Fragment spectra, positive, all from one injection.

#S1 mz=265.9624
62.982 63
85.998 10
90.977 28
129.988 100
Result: Reads as inorganic or metal-containing ion. Retention time: 12.2 min.

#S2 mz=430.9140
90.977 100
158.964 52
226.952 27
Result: Likely salt cluster ion: C6H6O12Na7+. Retention time: 12.2 min.

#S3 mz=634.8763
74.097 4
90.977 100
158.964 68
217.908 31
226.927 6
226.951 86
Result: Reads as inorganic or metal-containing ion. Retention time: 12.2 min.

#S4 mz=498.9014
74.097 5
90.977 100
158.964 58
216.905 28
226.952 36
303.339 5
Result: Likely salt cluster ion: C7H3O10F6Na6+. Retention time: 12.1 min.

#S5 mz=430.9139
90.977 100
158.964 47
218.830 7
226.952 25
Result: Likely salt cluster ion: C6H6O12Na7+. Retention time: 12.1 min.

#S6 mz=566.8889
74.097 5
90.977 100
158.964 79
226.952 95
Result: Reads as inorganic or metal-containing ion. Retention time: 12.2 min.

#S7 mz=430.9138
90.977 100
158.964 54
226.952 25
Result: Likely salt cluster ion: C6H6O12Na7+. Retention time: 12.2 min.

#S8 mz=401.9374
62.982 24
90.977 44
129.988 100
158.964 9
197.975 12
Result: Reads as inorganic or metal-containing ion. Retention time: 12.2 min.

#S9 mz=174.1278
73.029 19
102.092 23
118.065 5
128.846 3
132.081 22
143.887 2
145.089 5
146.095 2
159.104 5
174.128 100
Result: Ion formula probably C12H16N+. The call may need more than this one scan. Retention time: 12.1 min.

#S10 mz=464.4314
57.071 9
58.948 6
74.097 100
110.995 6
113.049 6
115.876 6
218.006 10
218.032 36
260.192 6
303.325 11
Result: Ion formula C26H58NO5+; adduct and structure open. This scan alone may not settle the call. Retention time: 12.2 min.
Peaks: 57.071: C4H9+

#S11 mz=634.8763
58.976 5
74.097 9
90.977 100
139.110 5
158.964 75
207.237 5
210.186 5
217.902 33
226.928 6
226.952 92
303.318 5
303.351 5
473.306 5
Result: Reads as inorganic or metal-containing ion. Retention time: 12.1 min.

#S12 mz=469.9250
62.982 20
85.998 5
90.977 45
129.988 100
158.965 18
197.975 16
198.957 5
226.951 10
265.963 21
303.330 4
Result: Reads as inorganic or metal-containing ion. Retention time: 12.1 min.

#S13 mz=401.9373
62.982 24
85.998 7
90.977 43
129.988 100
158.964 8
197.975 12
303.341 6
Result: Reads as inorganic or metal-containing ion. Retention time: 12.1 min.

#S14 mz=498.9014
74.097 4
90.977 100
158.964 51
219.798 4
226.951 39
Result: Likely salt cluster ion: C7H3O10F6Na6+. Retention time: 12.2 min.

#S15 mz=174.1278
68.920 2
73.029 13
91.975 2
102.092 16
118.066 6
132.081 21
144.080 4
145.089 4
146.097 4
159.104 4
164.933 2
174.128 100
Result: Ion formula probably C12H16N+. The call may need more than this one scan. Retention time: 12.2 min.
Peaks: 118.066: C8H8N+ | 132.081: C9H10N+ | 144.080: C10H10N+ | 145.089: C10H11N+• | 146.097: C10H12N+ | 159.104: C11H13N+• | 174.128: precursor
Chance of each structure for C12H15N [M+H]+: 2,2,4-Trimethyl-1,2-dihydroquinoline, CC1=CC(C)(C)Nc2ccccc21: 0.55 | not listed: 0.45

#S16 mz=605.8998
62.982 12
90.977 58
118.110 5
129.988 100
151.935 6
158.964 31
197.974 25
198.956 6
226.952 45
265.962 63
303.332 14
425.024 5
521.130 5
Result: Reads as inorganic or metal-containing ion. Retention time: 12.2 min.

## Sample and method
MS platform: Q Exactive
Study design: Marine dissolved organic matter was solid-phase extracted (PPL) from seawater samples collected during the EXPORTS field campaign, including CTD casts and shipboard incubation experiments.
Sample metadata: method: LC-MS/MS positive mode, Q Exactive; run type: blank
Data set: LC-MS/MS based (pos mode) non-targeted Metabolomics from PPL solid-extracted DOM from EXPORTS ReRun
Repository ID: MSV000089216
